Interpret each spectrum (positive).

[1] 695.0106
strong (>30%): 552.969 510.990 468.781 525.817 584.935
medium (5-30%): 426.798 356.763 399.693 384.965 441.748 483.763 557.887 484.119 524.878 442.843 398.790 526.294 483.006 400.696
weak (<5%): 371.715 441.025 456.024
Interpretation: Likely inorganic or metal-containing ion. Eluted at 53.2 min.

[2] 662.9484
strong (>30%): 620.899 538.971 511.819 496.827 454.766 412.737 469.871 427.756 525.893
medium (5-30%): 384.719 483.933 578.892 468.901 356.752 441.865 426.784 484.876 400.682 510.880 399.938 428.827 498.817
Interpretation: Likely inorganic or metal-containing ion. Eluted at 53.2 min.

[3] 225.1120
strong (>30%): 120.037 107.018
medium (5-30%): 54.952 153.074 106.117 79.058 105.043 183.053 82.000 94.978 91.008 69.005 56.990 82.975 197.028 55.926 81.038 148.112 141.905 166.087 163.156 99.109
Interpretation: Ion formula C12H17O4+; adduct and structure open. A better scan would help confirm this. Some main peaks are unassigned, so the spectrum may be mixed. Eluted at 53.2 min.

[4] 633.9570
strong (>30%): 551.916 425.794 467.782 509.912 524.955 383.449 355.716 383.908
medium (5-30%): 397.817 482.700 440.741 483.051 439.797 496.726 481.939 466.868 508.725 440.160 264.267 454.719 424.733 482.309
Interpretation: Likely inorganic or metal-containing ion. Eluted at 53.2 min.

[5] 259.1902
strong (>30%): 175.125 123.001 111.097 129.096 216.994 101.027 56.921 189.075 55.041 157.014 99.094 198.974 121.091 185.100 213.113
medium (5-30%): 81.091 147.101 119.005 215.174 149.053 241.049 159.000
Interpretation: No confident formula. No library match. Eluted at 53.2 min.

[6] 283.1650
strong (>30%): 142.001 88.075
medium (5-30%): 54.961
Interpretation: Tentative composition C14H23N2O4+. A better scan would help confirm this. Eluted at 53.2 min.
Structure candidates for C7H11NO2 [2M+H]+, most likely first: 1-morpholin-4-ylprop-2-en-1-one, C=CC(=O)N1CCOCC1: 24%; none of these: 76%

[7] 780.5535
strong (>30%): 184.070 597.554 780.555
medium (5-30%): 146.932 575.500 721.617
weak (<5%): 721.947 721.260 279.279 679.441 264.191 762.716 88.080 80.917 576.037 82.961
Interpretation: Tentative composition C44H79NO8P+. Eluted at 53.2 min.

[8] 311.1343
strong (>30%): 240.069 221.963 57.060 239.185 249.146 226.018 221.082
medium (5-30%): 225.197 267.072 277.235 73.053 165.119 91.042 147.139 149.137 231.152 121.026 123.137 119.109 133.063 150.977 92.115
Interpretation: Likely siloxane background ion. A better scan would help confirm this. Eluted at 53.2 min.

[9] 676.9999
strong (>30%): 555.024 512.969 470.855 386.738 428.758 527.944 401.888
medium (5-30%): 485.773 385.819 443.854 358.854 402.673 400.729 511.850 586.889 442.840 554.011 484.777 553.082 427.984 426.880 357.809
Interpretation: Likely inorganic or metal-containing ion. Eluted at 53.2 min.

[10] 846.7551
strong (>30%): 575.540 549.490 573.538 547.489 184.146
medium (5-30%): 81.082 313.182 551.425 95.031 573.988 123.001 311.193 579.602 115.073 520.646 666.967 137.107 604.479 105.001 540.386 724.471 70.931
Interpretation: Tentative composition C53H100NO6+. Eluted at 53.2 min.

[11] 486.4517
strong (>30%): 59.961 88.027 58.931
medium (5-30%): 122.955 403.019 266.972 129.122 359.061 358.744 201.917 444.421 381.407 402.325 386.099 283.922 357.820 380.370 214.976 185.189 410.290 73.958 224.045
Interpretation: Main product ions: 381.407 C26H53O+, 185.189 C12H25O+. Tentative composition C29H60NO4+. Some main peaks are unassigned, so the spectrum may be mixed. Eluted at 53.2 min.

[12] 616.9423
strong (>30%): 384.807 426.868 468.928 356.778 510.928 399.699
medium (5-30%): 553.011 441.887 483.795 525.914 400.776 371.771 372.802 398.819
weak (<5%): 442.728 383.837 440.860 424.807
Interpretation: Likely inorganic or metal-containing ion. Eluted at 53.2 min.

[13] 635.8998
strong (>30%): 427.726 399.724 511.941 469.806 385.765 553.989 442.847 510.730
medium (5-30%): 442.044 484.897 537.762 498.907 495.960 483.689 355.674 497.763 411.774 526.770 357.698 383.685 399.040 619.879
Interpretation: Likely inorganic or metal-containing ion. Eluted at 53.2 min.

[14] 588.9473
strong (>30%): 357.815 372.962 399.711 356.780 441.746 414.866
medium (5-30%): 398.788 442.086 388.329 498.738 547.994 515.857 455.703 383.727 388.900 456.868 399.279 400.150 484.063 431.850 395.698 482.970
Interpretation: Likely inorganic or metal-containing ion. Eluted at 53.2 min.

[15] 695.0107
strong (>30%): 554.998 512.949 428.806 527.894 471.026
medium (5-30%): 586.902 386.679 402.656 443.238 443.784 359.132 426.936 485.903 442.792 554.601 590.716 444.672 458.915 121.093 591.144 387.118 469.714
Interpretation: Likely inorganic or metal-containing ion. Eluted at 53.2 min.

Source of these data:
Species: Homo sapiens
Instrument: Orbitrap Eclipse
Method: MS/MS in quadrupole linear ion trap
Material: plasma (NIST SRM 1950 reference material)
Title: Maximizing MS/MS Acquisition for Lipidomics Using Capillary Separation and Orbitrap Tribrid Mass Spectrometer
